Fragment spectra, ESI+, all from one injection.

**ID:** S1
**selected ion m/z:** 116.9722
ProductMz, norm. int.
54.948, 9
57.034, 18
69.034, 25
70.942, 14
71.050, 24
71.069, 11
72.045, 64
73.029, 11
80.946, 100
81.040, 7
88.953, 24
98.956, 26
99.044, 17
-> No formula scored well. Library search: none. tR 120 s.

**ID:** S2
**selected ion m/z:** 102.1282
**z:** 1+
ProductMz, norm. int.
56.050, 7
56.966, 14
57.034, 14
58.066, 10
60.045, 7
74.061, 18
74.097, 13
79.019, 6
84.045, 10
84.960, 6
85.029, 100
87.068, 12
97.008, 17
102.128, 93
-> Ion formula C6H16N+; adduct and structure open. tR 80 s.

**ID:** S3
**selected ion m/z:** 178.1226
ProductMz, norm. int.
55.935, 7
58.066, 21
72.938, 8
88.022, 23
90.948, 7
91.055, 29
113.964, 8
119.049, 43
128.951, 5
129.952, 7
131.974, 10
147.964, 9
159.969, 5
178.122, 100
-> Likely formula C11H15NO ([M+H]+, ion C11H16NO+). This scan alone may not settle the call. Confidence 0.73. tR 110 s.
Peaks:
m/z 58.066 C3H8N+ (C8H8O lost)
m/z 91.055 C7H7+ (C4H9NO lost)
m/z 119.049 C8H7O+ (C3H9N lost)
m/z 178.122 C11H16NO+ (precursor)

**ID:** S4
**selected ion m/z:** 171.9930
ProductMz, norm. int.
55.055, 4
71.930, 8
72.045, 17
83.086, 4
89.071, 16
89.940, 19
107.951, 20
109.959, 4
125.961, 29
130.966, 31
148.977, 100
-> Likely inorganic or metal-containing ion. Confidence 0.80. tR 88 s.

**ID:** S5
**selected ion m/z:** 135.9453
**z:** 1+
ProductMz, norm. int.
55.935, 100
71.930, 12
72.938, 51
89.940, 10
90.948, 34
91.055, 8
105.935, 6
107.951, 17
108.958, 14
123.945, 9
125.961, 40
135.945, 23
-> Likely inorganic or metal-containing ion. Confidence 0.80. tR 73 s.

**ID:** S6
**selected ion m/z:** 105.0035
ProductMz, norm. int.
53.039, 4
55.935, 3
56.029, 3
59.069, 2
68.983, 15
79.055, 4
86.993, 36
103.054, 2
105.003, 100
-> Neutral losses: H2O to 86.993, 2 H2O to 68.983. No formula scored well. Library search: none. tR 71 s.

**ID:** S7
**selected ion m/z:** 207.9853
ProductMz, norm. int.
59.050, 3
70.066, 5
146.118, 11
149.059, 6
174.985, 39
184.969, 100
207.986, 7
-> Likely inorganic or metal-containing ion. Confidence 0.80. tR 90 s.

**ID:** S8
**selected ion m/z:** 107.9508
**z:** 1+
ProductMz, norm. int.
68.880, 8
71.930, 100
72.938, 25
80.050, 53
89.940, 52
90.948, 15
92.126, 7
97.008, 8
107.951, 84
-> Likely iron adduct ion: FeH4O3+. Confidence 0.97. tR 106 s.

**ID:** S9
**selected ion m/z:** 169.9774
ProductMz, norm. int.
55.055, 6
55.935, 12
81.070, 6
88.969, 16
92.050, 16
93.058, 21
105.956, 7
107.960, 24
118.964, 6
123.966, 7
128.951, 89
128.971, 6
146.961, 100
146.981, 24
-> Likely inorganic or metal-containing ion. Confidence 0.80. tR 91 s.

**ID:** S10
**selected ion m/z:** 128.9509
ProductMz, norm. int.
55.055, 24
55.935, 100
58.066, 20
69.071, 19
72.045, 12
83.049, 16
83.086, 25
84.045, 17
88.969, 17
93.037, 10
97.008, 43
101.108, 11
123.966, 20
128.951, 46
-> Best ion formula, uncertain: C2H3Cl2O2+. The call may need more than this one scan. tR 131 s.

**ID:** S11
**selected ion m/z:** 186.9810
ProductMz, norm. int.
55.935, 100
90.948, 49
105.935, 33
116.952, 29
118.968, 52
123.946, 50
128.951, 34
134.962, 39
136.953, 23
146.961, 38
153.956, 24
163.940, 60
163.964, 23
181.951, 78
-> Likely inorganic or metal-containing ion. Confidence 0.80. tR 118 s.

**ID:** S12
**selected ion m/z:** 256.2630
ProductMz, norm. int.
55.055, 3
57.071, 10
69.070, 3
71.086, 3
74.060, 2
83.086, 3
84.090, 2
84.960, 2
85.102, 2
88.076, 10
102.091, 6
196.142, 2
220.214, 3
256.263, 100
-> Tentative formulas, best first: C16H34NO+ (70% of fragment height). Top candidate: [M+H]+ of C16H33NO. If C16H34NO+: main product ions: 102.091 C5H12NO+, 88.076 C4H10NO+, 85.102 C6H13+, 83.086 C6H11+, 74.060 C3H8NO+, 71.086 C5H11+, 69.070 C5H9+, 57.071 C4H9+, 55.055 C4H7+. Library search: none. tR 69 s.

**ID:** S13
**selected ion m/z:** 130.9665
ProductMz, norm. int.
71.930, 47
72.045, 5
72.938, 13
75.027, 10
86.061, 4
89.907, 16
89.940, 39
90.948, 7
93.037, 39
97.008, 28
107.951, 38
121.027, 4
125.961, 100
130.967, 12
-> Likely inorganic or metal-containing ion. Confidence 0.80. tR 83 s.

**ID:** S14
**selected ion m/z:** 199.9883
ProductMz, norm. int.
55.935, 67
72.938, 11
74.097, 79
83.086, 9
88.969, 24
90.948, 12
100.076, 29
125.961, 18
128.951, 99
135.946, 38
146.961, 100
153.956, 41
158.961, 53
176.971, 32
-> Likely inorganic or metal-containing ion. Confidence 0.80. tR 192 s.

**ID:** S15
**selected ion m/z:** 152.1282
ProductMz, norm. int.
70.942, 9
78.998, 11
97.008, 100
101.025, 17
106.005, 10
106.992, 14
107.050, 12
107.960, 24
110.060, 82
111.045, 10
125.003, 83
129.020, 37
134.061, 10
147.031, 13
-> No formula scored well. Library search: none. tR 86 s.

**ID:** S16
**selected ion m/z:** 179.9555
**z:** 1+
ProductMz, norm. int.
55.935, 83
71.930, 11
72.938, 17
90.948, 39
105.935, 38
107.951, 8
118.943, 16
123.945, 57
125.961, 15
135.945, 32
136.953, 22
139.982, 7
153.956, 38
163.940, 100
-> Likely inorganic or metal-containing ion. Confidence 0.80. tR 131 s.

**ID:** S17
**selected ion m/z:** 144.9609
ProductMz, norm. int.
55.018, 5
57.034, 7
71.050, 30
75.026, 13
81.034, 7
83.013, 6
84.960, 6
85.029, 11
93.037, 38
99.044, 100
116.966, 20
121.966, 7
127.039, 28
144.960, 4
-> Neutral losses: CO to 116.966. No formula scored well. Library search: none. tR 69 s.

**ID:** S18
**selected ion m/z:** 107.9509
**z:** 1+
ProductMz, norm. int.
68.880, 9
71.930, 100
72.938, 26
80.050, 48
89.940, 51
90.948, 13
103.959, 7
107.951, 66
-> Likely iron adduct ion: FeH4O3+. Confidence 0.97. tR 162 s.

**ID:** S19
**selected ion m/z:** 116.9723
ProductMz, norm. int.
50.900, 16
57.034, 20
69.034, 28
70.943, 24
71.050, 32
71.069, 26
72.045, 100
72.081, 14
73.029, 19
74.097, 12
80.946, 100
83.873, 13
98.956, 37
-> No formula scored well. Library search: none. tR 169 s.

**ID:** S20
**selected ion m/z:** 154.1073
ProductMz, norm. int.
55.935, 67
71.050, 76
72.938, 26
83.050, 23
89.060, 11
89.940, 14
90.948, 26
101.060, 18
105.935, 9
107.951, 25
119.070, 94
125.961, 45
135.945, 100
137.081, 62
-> Likely formula C5H12O4 ([M+NH4]+, ion C5H16NO4+). tR 57 s.

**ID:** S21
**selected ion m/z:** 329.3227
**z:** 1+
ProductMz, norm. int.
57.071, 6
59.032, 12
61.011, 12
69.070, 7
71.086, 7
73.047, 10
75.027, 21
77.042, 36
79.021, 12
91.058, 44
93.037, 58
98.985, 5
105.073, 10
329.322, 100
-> No formula scored well. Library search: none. tR 71 s.

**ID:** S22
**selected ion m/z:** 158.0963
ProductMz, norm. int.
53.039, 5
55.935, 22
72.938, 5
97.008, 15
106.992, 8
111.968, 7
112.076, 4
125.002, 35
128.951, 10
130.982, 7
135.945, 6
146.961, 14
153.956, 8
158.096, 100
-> No formula scored well. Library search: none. tR 62 s.

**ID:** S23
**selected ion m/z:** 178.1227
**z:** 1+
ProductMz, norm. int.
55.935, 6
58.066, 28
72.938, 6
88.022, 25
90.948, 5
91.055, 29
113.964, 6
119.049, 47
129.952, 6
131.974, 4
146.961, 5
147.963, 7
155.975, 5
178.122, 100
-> Best ion formula, uncertain: C11H16NO+. The call may need more than this one scan. Confidence 0.84. tR 85 s.
Possible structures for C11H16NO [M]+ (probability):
(2-formylphenyl)methyl-trimethylazanium, C[N+](C)(C)Cc1ccccc1C=O: 20%
trimethyl(phenacyl)azanium, C[N+](C)(C)CC(=O)c1ccccc1: 12%
(3-formylphenyl)methyl-trimethylazanium, C[N+](C)(C)Cc1cccc(C=O)c1: 8%
(4-formylphenyl)methyl-trimethylazanium, C[N+](C)(C)Cc1ccc(C=O)cc1: 5%
not listed: 55%
Peaks:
m/z 58.066 C3H8N+ (C8H8O lost)
m/z 91.055 C7H7+ (C4H9NO lost)
m/z 119.049 C8H7O+ (C3H9N lost)
m/z 178.122 C11H16NO+ (precursor)

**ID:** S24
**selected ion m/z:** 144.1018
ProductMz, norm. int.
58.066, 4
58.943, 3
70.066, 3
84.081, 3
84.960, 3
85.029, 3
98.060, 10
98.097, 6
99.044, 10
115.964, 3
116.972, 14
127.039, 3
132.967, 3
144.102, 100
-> Ion formula C7H14NO2+; adduct and structure open. This scan alone may not settle the call. Confidence 0.98. tR 58 s.
Peaks:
m/z 58.066 C3H8N+ (C4H6O2 lost)
m/z 70.066 C4H8N+ (C3H6O2 lost)
m/z 84.081 C5H10N+ (C2H4O2 lost)
m/z 85.029 C4H5O2+ (C3H9N lost)
m/z 98.060 C5H8NO+ (C2H6O lost)
m/z 98.097 C6H12N+ (CH2O2 lost)
m/z 99.044 C5H7O2+ (C2H7N lost)
m/z 144.102 C7H14NO2+ (precursor)

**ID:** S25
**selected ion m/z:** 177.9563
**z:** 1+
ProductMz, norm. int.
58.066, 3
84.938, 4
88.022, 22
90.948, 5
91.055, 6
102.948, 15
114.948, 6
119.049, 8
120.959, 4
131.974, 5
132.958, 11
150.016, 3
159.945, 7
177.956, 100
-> Likely inorganic or metal-containing ion. Confidence 0.80. tR 52 s.

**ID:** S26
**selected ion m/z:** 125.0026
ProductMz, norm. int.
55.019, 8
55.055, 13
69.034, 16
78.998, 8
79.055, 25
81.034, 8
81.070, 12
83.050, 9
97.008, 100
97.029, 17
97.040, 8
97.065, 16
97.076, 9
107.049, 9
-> Neutral losses: CO to 97.008. No formula scored well. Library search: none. tR 68 s.

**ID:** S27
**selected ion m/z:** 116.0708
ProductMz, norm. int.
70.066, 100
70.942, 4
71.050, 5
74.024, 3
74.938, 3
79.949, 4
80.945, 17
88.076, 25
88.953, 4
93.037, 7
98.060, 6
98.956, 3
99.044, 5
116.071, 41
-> Tentatively Proline, O=C(O)C1CCCN1 or a related isomer (C5H9NO2, [M+H]+). Confidence 0.69. tR 69 s.
Possible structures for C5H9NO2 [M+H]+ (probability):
Proline, O=C(O)C1CCCN1: 35%
not listed: 65%
Peaks:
m/z 70.066 C4H8N+ (CH2O2 lost)
m/z 71.050 C4H7O+ (CH3NO lost)
m/z 88.076 C4H10NO+ (CO lost)
m/z 98.060 C5H8NO+ (H2O lost)
m/z 99.044 C5H7O2+ (NH3 lost)
m/z 116.071 C5H10NO2+ (precursor)

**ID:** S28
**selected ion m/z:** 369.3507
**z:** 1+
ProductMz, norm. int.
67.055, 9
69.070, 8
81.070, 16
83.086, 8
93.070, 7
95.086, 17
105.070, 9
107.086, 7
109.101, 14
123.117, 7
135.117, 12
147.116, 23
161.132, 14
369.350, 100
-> No formula scored well. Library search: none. tR 70 s.

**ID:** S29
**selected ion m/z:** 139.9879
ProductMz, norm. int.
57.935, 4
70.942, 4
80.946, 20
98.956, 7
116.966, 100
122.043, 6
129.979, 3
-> Likely inorganic or metal-containing ion. Confidence 0.80. tR 84 s.

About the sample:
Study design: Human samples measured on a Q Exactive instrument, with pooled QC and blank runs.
Run details: run type: blank; method: Q Exactive
Dataset: data grenoble-08-06-2020-blabla
Repository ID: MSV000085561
